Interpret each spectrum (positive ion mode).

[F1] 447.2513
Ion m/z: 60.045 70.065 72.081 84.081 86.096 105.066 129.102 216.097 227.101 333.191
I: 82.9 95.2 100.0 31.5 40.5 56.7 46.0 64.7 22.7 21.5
Fragments with one fitting formula: 86.096 C5H12N+, 84.081 C5H10N+, 72.081 C4H10N+, 70.065 C4H8N+, 60.045 C2H6NO+. Commonly read as 86.096 (leucine or isoleucine immonium), 84.081 (lysine or pipecolate immonium), 70.065 (proline immonium), though other structures fit. Retention 10.3 min.

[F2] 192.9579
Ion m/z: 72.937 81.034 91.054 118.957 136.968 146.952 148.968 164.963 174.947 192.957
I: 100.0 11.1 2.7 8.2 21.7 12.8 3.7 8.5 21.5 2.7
Likely inorganic or metal-containing ion. Estimated probability 0.80. Retention 10.9 min.

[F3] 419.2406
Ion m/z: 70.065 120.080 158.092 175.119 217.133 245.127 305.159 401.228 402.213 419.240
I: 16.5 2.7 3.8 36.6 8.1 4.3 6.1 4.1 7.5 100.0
[M+H]+ of C20H30N6O4; a weak lead is prolylphenylalanylarginine, NC(N)=NCCCC(NC(=O)C(Cc1ccccc1)NC(=O)C1CCCN1)C(=O)O or something close to it. Estimated probability 0.52. Retention 10.9 min.
Annotated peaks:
70.065 C4H8N+
120.080 C8H10N+
158.092 C6H12N3O2+
175.119 C6H15N4O2+
217.133 C13H17N2O+
245.127 C14H17N2O2+
305.159 C15H21N4O3+
401.228 C20H29N6O3+
402.213 C20H28N5O4+
419.240 C20H31N6O4+ precursor
Ranked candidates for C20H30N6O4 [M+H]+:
prolylphenylalanylarginine, NC(N)=NCCCC(NC(=O)C(Cc1ccccc1)NC(=O)C1CCCN1)C(=O)O: 0.44
not listed: 0.56

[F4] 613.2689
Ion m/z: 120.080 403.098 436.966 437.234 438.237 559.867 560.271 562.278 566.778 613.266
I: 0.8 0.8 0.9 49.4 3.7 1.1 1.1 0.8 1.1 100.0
Ion C24H46NaO16+, likely [M+Na]+ of C24H46O16; structure open. This ion alone may not settle the call. Estimated probability 0.87. Retention 10.8 min.
Annotated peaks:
437.234 C18H38NaO10+
613.266 C24H46NaO16+ precursor

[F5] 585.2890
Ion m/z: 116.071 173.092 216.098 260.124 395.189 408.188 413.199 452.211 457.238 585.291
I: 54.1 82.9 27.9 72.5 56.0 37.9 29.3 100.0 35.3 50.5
Fragments with one fitting formula: 116.071 C5H10NO2+. Retention 10.5 min.

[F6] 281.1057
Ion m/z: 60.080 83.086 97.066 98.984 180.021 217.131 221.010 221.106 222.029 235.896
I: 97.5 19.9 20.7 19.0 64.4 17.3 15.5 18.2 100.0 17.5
Fragments with one fitting formula: 97.066 C6H9O+, 83.086 C6H11+, 60.080 C3H10N+. Retention 10.3 min.

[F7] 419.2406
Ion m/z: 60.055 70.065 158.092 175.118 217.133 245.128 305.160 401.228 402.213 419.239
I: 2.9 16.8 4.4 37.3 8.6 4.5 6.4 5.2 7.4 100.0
[M+H]+ of C20H30N6O4; a weak lead is prolylphenylalanylarginine, NC(N)=NCCCC(NC(=O)C(Cc1ccccc1)NC(=O)C1CCCN1)C(=O)O or something close to it. Class: Polypeptides. Estimated probability 0.52. Retention 10.4 min.
Annotated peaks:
70.065 C4H8N+
158.092 C6H12N3O2+
175.118 C6H15N4O2+
217.133 C13H17N2O+
245.128 C14H17N2O2+
305.160 C15H21N4O3+
401.228 C20H29N6O3+
402.213 C20H28N5O4+
419.239 C20H31N6O4+ precursor
Ranked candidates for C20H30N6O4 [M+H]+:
prolylphenylalanylarginine, NC(N)=NCCCC(NC(=O)C(Cc1ccccc1)NC(=O)C1CCCN1)C(=O)O: 0.44
not listed: 0.56

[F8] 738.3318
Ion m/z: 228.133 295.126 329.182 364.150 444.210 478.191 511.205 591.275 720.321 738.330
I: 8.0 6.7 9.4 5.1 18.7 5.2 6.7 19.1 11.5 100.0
Ion C32H48N7O13+, likely [M+H]+ of C32H47N7O13; structure open. Estimated probability 0.84. Retention 10.7 min.
Annotated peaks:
228.133 C10H18N3O3+
329.182 C14H25N4O5+
720.321 C32H46N7O12+
738.330 C32H48N7O13+ precursor
Ranked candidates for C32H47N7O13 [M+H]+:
CCC(C)C(N)C(=O)NC(CC(N)=O)C(=O)NC(C(=O)NC(CC(=O)O)C(=O)NC(Cc1ccccc1)C(=O)NC(CCC(=O)O)C(=O)O)C(C)O (in silico): 0.08
CC(C)CC(N)C(=O)NC(CC(N)=O)C(=O)NC(C(=O)NC(CC(=O)O)C(=O)NC(Cc1ccccc1)C(=O)NC(CCC(=O)O)C(=O)O)C(C)O (in silico): 0.04
not listed: 0.88

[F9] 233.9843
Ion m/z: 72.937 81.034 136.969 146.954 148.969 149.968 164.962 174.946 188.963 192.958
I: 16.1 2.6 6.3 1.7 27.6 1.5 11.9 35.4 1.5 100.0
Likely inorganic or metal-containing ion. Estimated probability 0.80. Retention 10.8 min.

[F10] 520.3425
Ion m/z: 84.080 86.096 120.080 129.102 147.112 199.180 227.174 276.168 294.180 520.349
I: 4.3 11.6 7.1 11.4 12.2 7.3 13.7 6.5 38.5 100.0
Fragments with one fitting formula: 147.112 C6H15N2O2+, 120.080 C8H10N+, 86.096 C5H12N+, 84.080 C5H10N+. Commonly read as 120.080 (phenylalanine immonium), 86.096 (leucine or isoleucine immonium), though other structures fit. Retention 10.9 min.

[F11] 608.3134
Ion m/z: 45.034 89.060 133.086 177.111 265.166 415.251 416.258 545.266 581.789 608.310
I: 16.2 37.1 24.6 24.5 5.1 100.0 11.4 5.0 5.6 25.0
Ion C24H50NO16+, likely [M+NH4]+ of C24H46O16; structure open. Class: Organooxygen compounds. Estimated probability 0.89. Retention 10.8 min.
Annotated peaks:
89.060 C4H9O2+
133.086 C6H13O3+
177.111 C8H17O4+
415.251 C18H39O10+
608.310 C24H50NO16+ precursor
Ranked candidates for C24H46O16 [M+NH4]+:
O=C(O)C1OC(OCCOCCOCCOCCOCCOCCOCCOCCOCCO)C(O)C(O)C1O (in silico): 0.18
not listed: 0.82

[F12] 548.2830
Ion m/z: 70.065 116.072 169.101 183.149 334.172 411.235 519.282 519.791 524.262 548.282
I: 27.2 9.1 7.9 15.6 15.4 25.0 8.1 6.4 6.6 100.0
Fragments with one fitting formula: 169.101 C13H13+, 70.065 C4H8N+. Commonly read as 70.065 (proline immonium), though other structures fit. Retention 10.9 min.

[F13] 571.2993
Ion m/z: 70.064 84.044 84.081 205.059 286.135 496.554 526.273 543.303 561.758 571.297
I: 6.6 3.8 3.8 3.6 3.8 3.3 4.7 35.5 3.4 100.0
Losses from the precursor: CO to 543.303. Fragments with one fitting formula: 84.081 C5H10N+, 84.044 C4H6NO+. Tentative formulas, best first: C29H44N2NaO8+, score 0.21. Retention 10.4 min.

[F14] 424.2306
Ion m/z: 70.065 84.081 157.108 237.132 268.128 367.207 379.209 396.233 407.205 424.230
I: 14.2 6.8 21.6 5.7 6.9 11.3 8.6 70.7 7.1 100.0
Ion C18H30N7O5+, likely [M+H]+ of C18H29N7O5; structure open. This scan alone may not settle the call. Estimated probability 0.92. Retention 10.4 min.
Annotated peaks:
70.065 C4H8N+
84.081 C5H10N+
157.108 C6H13N4O+
268.128 C12H18N3O4+
367.207 C16H27N6O4+
379.209 C17H27N6O4+
396.233 C17H30N7O4+
407.205 C18H27N6O5+
424.230 C18H30N7O5+ precursor
Ranked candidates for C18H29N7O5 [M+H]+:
N=C(N)NCCCC1NC(=O)C2CCCN2C(=O)C2CC(O)CN2C(=O)CNC1=O (in silico): 0.16
N=C(N)NCCCC1NC(=O)C2CC(O)CN2C(=O)CNC(=O)C2CCCN2C1=O (in silico): 0.03
not listed: 0.81

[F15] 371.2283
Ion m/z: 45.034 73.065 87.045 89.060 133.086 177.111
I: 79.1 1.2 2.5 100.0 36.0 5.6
[M+H]+ of C16H34O9, probably Octaethylene glycol, OCCOCCOCCOCCOCCOCCOCCOCCO. Estimated probability 0.86. Retention 10.7 min.
Annotated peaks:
45.034 C2H5O+
89.060 C4H9O2+ from *CCOCCO
133.086 C6H13O3+ from *CCOCCOCCO
177.111 C8H17O4+ from *CCOCCOCCOCCO
Ranked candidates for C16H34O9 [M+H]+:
Octaethylene glycol, OCCOCCOCCOCCOCCOCCOCCOCCO: 0.86
not listed: 0.14

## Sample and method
Organism or sample type: Homo sapiens
Instrument: 6545 Q-TOF LC/MS
Study: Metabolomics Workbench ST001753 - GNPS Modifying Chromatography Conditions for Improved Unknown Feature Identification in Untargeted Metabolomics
Keywords: GNPS
MassIVE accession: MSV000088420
